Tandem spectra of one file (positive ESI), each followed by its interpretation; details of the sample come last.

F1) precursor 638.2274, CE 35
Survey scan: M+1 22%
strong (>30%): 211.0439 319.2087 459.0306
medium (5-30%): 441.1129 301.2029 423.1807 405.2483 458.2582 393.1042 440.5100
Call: Tentative composition C26H40NO17+. This scan alone may not settle the call. It comes off at 43.4 min.

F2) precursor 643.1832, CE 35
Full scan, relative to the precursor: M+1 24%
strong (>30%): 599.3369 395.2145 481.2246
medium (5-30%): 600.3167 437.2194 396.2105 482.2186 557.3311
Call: Tentative composition C26H36NaO17+. Another ion of the same compound would help confirm this. Some main peaks are unassigned, so the spectrum may be mixed. It comes off at 43.4 min.

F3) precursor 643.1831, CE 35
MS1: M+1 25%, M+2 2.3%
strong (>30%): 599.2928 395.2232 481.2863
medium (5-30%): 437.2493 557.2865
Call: Tentative composition C26H36NaO17+. Another ion of the same compound would help confirm this. Some main peaks are unassigned, so the spectrum may be mixed. It comes off at 43.5 min.

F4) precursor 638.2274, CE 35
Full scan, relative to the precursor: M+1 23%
strong (>30%): 211.0326 212.0660 442.1058 [C11H24NO17+] 320.1340 [C13H22NO8+] 460.1569 [C20H28O12+•]
medium (5-30%): 459.3971 319.0800 [C16H15O7+] 301.1483 [C11H25O9+] 441.0712 424.1828 [C17H30NO11+]
Call: Tentative composition C26H40NO17+. This scan alone may not settle the call. It comes off at 43.5 min.

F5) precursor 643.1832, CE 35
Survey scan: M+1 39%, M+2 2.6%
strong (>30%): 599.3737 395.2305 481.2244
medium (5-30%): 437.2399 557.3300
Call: Tentative composition C26H36NaO17+. Another ion of the same compound would help confirm this. Some main peaks are unassigned, so the spectrum may be mixed. It comes off at 43.5 min.

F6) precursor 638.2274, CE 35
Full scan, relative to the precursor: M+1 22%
strong (>30%): 211.0268 212.0547 [C9H10NO5+] 460.0573 [C13H18NO17+] 442.1805 320.2443 [C16H34NO5+]
medium (5-30%): 459.2830 441.2628 406.2347 [C23H34O6+•] 319.1593 424.1082 [C15H22NO13+]
Call: Tentative composition C26H40NO17+. This scan alone may not settle the call. It comes off at 43.5 min.

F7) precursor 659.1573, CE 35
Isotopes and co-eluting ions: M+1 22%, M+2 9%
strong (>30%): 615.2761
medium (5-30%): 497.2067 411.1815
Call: Tentative composition C26H36KO17+. Another ion of the same compound would help confirm this. Some main peaks are unassigned, so the spectrum may be mixed. It comes off at 43.5 min.

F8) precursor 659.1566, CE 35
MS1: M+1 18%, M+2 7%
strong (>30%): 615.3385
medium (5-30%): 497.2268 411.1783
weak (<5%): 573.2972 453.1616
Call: Tentative composition C26H36KO17+. Another ion of the same compound would help confirm this. Some main peaks are unassigned, so the spectrum may be mixed. It comes off at 43.6 min.

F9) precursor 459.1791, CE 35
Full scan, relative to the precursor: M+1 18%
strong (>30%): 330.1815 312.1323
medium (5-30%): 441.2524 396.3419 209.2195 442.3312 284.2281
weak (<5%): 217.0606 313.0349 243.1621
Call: Not annotated. It comes off at 43.9 min.

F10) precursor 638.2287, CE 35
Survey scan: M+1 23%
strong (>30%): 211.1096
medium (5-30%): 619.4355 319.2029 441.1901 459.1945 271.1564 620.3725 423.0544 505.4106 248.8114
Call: Tentative composition C26H40NO17+. This scan alone may not settle the call. Some main peaks are unassigned, so the spectrum may be mixed. It comes off at 43.9 min.

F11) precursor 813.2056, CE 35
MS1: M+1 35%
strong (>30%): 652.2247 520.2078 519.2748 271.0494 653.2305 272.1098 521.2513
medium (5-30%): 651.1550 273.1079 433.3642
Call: Tentative composition C33H42NaO22+. It comes off at 44.6 min.

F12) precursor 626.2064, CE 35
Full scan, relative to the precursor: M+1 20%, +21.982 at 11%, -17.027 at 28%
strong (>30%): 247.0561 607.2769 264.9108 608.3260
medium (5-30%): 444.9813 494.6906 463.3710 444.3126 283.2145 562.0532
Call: Tentative composition C28H36NO15+. This scan alone may not settle the call. Some main peaks are unassigned, so the spectrum may be mixed. It comes off at 44.6 min.

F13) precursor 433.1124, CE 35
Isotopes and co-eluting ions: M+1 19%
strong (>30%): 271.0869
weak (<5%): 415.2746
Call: Tentative composition C21H21O10+. This scan alone may not settle the call. Some main peaks are unassigned, so the spectrum may be mixed. It comes off at 44.6 min.

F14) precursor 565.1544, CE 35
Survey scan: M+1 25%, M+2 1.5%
strong (>30%): 433.0963 [C17H21O13+]
medium (5-30%): 271.0941
weak (<5%): 403.1622
Call: Tentative composition C26H29O14+. This scan alone may not settle the call. It comes off at 45.0 min.

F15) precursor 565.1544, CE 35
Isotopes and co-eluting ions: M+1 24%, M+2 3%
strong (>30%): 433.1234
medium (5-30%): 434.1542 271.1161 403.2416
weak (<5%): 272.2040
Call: Tentative composition C26H29O14+. This scan alone may not settle the call. Some main peaks are unassigned, so the spectrum may be mixed. It comes off at 45.1 min.

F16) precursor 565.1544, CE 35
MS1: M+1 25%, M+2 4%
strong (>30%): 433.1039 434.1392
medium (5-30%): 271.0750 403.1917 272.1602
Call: Tentative composition C26H29O14+. This scan alone may not settle the call. Some main peaks are unassigned, so the spectrum may be mixed. It comes off at 45.1 min.

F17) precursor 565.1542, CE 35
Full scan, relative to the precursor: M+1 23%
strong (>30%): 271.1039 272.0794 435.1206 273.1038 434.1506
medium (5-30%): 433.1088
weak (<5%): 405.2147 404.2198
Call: Tentative composition C26H29O14+. This scan alone may not settle the call. Some main peaks are unassigned, so the spectrum may be mixed. It comes off at 45.2 min.

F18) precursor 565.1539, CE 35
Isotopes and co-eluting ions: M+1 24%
strong (>30%): 271.0820 [C12H15O7+] 272.1040 [C16H16O4+•] 273.0815 [C8H17O10+] 435.2550 434.1554 [C22H26O9+•]
medium (5-30%): 433.1306
weak (<5%): 405.2051
Call: Tentative composition C26H29O14+. This scan alone may not settle the call. It comes off at 45.3 min.

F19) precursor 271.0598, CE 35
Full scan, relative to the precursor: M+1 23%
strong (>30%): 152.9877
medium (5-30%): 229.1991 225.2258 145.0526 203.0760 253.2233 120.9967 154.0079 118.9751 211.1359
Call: Tentative composition C15H11O5+. This scan alone may not settle the call. Some main peaks are unassigned, so the spectrum may be mixed. It comes off at 45.3 min.

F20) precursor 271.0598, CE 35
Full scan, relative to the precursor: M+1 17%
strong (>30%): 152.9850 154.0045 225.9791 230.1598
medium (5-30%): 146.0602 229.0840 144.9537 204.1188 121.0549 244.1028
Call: Tentative composition C15H11O5+. This scan alone may not settle the call. It comes off at 45.4 min.

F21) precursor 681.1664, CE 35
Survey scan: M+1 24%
strong (>30%): 271.0807 [C12H15O7+] 519.2242
medium (5-30%): 595.2421 373.2158 433.1210 501.3517
weak (<5%): 374.3998 662.7498 663.5690 475.2657
Call: Tentative composition C30H33O18+. It comes off at 45.6 min.

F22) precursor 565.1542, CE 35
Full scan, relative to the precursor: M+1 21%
strong (>30%): 271.0958 [C16H15O4+] 433.1186
medium (5-30%): 272.1013 434.2053
weak (<5%): 403.1806
Call: Ion formula C26H29O14+; adduct and structure open. This scan alone may not settle the call. It comes off at 45.6 min.
Structure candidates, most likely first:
Apiin, O=c1cc(-c2ccc(O)cc2)oc2cc(OC3OC(CO)C(O)C(O)C3OC3OCC(O)(CO)C3O)cc(O)c12 as [M+H]+ (22%)
Pelargonidin 3-lathyroside, OCC1OC(Oc2cc3c(O)cc(O)cc3[o+]c2-c2ccc(O)cc2)C(OC2OCC(O)C(O)C2O)C(O)C1O as [M]+ (6%)
none of these (72%)

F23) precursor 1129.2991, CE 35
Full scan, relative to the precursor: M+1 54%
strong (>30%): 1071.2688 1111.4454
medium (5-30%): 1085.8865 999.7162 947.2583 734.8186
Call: Tentative composition C52H57O28+. Another ion of the same compound would help confirm this. Some main peaks are unassigned, so the spectrum may be mixed. It comes off at 45.8 min.

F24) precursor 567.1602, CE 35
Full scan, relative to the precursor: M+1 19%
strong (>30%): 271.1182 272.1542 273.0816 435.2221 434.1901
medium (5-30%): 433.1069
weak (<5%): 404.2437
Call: Tentative composition C26H29O14+. What was isolated is the M+2 isotope of that ion. It comes off at 45.8 min.

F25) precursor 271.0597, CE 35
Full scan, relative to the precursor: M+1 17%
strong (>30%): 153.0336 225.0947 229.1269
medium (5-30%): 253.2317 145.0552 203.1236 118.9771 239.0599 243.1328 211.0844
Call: Tentative composition C15H11O5+. It comes off at 45.8 min.

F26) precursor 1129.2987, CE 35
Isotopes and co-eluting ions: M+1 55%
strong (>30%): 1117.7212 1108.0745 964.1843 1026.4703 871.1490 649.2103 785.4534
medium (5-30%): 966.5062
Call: Tentative composition C52H57O28+. Another ion of the same compound would help confirm this. Some main peaks are unassigned, so the spectrum may be mixed. It comes off at 45.8 min.

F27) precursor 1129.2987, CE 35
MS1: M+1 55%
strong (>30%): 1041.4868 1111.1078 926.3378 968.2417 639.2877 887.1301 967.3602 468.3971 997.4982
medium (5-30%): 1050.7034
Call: Tentative composition C52H57O28+. Another ion of the same compound would help confirm this. Some main peaks are unassigned, so the spectrum may be mixed. It comes off at 45.8 min.

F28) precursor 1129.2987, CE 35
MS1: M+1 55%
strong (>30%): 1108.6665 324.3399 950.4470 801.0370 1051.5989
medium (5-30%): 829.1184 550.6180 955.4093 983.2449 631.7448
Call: Tentative composition C52H57O28+. Another ion of the same compound would help confirm this. Some main peaks are unassigned, so the spectrum may be mixed. It comes off at 45.8 min.

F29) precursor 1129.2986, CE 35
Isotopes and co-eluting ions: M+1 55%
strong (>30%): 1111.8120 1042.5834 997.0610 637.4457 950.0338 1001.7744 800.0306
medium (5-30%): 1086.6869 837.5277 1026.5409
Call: Tentative composition C52H57O28+. Another ion of the same compound would help confirm this. Some main peaks are unassigned, so the spectrum may be mixed. It comes off at 45.8 min.

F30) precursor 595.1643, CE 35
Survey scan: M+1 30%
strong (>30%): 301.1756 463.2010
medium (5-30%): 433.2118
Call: Ion formula C27H31O15+; adduct and structure open. This scan alone may not settle the call. Some main peaks are unassigned, so the spectrum may be mixed. It comes off at 45.9 min.

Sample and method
Listed for the study as a whole: Petroselinum crispum, blank sample
MS platform: LTQ-FT (Thermo Fisher Scientific)
Run details: cultivar: Paramount; organism: Petroselinum crispum; treatment: cultivation shelf grown; tissue: root
Data set: LC-MS analysis of parsley
Repository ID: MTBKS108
